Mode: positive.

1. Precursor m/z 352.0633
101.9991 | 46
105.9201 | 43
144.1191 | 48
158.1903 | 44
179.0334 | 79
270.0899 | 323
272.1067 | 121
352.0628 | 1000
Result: Best ion formula, uncertain: C19H14NO4S+. A better scan would help confirm this. Retention 4.3 min.

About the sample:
Sample origin: Mus musculus
Mass spectrometer: Q Exactive
Study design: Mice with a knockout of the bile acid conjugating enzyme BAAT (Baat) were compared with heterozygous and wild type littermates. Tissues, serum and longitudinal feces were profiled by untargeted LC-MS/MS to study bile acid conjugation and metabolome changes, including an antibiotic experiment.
Material: gallbladder
Extract: 70% methanol
Title: BAAT knockout mouse metabolome
Tags: Mouse, bile acid, BAAT
MassIVE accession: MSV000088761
